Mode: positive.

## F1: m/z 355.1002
strong (>30%): 355.1002 [precursor]
medium (5-30%): 192.0395 [C8H9NaO4+•] 193.0474 [C8H10NaO4+ (loss of C6H10O5)]
weak (<5%): 116.0709 177.0161 [C7H6NaO4+ (loss of C7H14O5)] 185.0423 [C6H10NaO5+ (loss of C8H10O4)] 323.0745 324.0816 [C13H17NaO8+•] 325.0887
Tentatively Leonuriside A, COc1cc(O)cc(OC)c1OC1OC(CO)C(O)C(O)C1O or a related isomer (C14H20O9, [M+Na]+). Likely class: Organooxygen compounds. Retention 95 s.
Structure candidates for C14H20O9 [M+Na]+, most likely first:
Leonuriside A, COc1cc(O)cc(OC)c1OC1OC(CO)C(O)C(O)C1O (0.32)
Koaburaside, COc1cc(OC2OC(CO)C(O)C(O)C2O)cc(OC)c1O (0.16)
other (0.52)

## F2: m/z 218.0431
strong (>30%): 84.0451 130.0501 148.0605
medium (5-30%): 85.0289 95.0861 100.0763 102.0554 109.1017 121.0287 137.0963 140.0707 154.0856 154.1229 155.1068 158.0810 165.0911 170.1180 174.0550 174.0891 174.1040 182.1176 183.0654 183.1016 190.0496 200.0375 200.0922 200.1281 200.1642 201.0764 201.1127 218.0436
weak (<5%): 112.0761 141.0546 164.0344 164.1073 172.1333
Precursor loses CO to 190.0496. Fragments with one fitting formula: 130.0501 C5H8NO3+, 85.0289 C4H5O2+, 84.0451 C4H6NO+. Possible markers: 84.0451 (glutamate or glutamine fragment). No formula scored well. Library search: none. Retention 89 s.

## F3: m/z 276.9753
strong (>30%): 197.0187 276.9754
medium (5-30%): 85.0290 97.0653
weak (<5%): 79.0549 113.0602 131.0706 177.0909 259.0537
Precursor loses SO3 to 197.0187. Fragments with one fitting formula: 85.0290 C4H5O2+. No formula scored well. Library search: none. Retention 93 s.

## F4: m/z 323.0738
strong (>30%): 185.0422 [C6H10NaO5+ (loss of C7H6O3)] 323.0741 [precursor]
medium (5-30%): 161.0211 [C7H6NaO3+ (loss of C6H10O5)] 191.0294
weak (<5%): 84.0814 130.0504 162.0224 200.1075 263.1021
Ion C13H16NaO8+, likely [M+Na]+ of C13H16O8; structure open. This scan alone may not settle the call. Retention 99 s.

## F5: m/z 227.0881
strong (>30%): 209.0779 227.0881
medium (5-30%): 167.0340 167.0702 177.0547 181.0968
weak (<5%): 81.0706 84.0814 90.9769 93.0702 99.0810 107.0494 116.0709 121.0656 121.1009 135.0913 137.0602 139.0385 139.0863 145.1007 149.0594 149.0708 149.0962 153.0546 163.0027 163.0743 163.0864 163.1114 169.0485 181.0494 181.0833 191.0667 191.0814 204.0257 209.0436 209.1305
Precursor loses H2O to 209.0779. Fragments with one fitting formula: 153.0546 C8H9O3+, 99.0810 C6H11O+, 81.0706 C6H9+. No formula scored well. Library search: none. Retention 96 s.

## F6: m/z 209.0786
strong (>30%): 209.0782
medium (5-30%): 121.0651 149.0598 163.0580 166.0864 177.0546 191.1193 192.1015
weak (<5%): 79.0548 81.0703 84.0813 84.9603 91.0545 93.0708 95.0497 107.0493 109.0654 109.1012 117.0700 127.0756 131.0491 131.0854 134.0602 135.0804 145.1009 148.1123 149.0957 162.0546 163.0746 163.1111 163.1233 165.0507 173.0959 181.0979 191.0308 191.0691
Precursor loses H2O to 191.0691, CH2O2 to 163.0746. Fragments with one fitting formula: 127.0756 C7H11O2+, 109.1012 C8H13+, 109.0654 C7H9O+, 95.0497 C6H7O+, 81.0703 C6H9+, 79.0548 C6H7+. No formula scored well. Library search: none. Retention 101 s.

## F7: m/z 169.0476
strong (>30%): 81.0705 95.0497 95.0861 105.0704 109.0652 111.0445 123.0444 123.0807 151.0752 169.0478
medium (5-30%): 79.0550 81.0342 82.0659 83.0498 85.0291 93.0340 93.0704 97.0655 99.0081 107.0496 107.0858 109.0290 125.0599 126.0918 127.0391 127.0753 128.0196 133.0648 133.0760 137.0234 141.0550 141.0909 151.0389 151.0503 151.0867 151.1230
Best ion formula, uncertain: C6H10NaO4+. This spectrum alone may not be enough to confirm it. Retention 91 s.

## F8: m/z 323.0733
strong (>30%): 185.0422 [C6H10NaO5+ (loss of C7H6O3)] 323.0738 [precursor]
medium (5-30%): 161.0210 [C7H6NaO3+ (loss of C6H10O5)]
weak (<5%): 84.0814 130.0502 162.0220 200.1067 218.1168 243.0232 263.0986 263.1388 304.9639
Ion C13H16NaO8+, likely [M+Na]+ of C13H16O8; structure open. Likely class: Organooxygen compounds. This scan alone may not settle the call. Retention 87 s.

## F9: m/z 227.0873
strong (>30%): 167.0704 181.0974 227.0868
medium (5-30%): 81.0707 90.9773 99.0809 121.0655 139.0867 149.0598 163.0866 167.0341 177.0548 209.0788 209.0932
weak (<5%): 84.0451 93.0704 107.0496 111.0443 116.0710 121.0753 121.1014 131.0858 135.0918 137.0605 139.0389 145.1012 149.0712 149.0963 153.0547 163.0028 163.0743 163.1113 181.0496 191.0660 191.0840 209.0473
Fragments with one fitting formula: 137.0605 C8H9O2+, 121.0655 C8H9O+, 107.0496 C7H7O+, 99.0809 C6H11O+, 93.0704 C7H9+, 84.0451 C4H6NO+, 81.0707 C6H9+. No formula scored well. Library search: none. Retention 90 s.

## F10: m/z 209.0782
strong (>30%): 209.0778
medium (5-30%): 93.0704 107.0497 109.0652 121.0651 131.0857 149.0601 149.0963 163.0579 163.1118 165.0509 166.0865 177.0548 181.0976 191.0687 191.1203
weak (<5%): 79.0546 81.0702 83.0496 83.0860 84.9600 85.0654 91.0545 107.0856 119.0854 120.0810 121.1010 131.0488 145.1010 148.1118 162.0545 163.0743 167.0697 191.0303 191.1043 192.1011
Precursor loses H2O to 191.0687. Fragments with one fitting formula: 109.0652 C7H9O+, 107.0856 C8H11+, 93.0704 C7H9+, 85.0654 C5H9O+, 83.0860 C6H11+, 83.0496 C5H7O+, 81.0702 C6H9+, 79.0546 C6H7+. No formula scored well. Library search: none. Retention 95 s.

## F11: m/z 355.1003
strong (>30%): 355.1000 [precursor]
medium (5-30%): 192.0394 [C8H9NaO4+•] 193.0473 [C8H10NaO4+ (loss of C6H10O5)]
weak (<5%): 84.0449 116.0710 177.0158 [C7H6NaO4+ (loss of C7H14O5)] 185.0422 [C6H10NaO5+ (loss of C8H10O4)] 205.0477 [C9H10NaO4+ (loss of C5H10O5)] 266.0773 323.0722 324.0815 [C13H17NaO8+•] 325.0882
Tentatively Leonuriside A, COc1cc(O)cc(OC)c1OC1OC(CO)C(O)C(O)C1O or a related isomer (C14H20O9, [M+Na]+). Likely class: Organooxygen compounds. Retention 89 s.
Structure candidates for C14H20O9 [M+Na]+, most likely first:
Leonuriside A, COc1cc(O)cc(OC)c1OC1OC(CO)C(O)C(O)C1O (0.32)
Koaburaside, COc1cc(OC2OC(CO)C(O)C(O)C2O)cc(OC)c1O (0.16)
other (0.52)

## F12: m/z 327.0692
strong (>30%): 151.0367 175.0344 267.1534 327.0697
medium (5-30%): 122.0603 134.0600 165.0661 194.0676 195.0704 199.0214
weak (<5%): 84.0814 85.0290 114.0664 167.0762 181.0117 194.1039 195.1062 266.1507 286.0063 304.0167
Precursor loses C6H8O6 to 151.0367. Fragments with one fitting formula: 122.0603 C7H8NO+. No formula scored well. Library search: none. Retention 98 s.

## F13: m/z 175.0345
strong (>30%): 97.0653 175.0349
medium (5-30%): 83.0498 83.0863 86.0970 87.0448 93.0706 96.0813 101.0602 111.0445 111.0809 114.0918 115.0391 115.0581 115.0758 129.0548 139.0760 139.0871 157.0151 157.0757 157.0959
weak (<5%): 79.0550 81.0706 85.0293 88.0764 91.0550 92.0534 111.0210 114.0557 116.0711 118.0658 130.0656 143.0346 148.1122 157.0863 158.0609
Reads as inorganic or metal-containing ion. This scan alone may not settle the call. Retention 100 s.

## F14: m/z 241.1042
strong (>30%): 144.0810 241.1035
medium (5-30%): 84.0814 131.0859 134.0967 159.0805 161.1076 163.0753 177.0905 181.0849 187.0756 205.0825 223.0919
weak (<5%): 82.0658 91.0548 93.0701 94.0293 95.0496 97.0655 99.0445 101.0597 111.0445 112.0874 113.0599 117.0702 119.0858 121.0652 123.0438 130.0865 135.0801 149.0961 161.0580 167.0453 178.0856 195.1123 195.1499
Precursor loses 2 H2O to 205.0825. Fragments with one fitting formula: 144.0810 C10H10N+, 131.0859 C10H11+, 117.0702 C9H9+, 112.0874 C5H10N3+. No formula scored well. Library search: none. Retention 99 s.

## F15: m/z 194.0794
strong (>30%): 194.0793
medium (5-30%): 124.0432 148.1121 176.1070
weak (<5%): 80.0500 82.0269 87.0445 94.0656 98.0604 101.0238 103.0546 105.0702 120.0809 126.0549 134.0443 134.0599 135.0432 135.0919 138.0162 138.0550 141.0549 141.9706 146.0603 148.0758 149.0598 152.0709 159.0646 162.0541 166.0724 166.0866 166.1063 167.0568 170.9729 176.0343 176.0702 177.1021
Best ion formula, uncertain: C8H13NNaO3+. Another ion of the same compound would help confirm this. Retention 90 s.

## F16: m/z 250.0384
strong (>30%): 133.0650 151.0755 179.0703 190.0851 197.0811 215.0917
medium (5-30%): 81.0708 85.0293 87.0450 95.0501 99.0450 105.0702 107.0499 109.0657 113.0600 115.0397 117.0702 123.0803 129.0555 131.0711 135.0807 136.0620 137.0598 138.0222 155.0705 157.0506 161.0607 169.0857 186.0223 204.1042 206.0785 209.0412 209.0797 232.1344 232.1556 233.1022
Fragments with one fitting formula: 155.0705 C8H11O3+, 136.0620 C5H6N5+, 131.0711 C6H11O3+, 129.0555 C6H9O3+, 117.0702 C9H9+, 115.0397 C5H7O3+, 113.0600 C6H9O2+, 107.0499 C7H7O+, 105.0702 C8H9+. Possible markers: 136.0620 (protonated adenine). No formula scored well. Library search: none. Retention 94 s.

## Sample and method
Source: Mus musculus
Acquired on: Q Exactive
Preparation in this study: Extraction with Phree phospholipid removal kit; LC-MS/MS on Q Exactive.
Study design: Non-targeted metabolomics of mouse fecal and plasma samples from a prebiotic (inulin) feeding study.
Extract: Phree phospholipid removal kit
Treatment: inulin prebiotic
Title: Plasma and Fecal Samples
Accession: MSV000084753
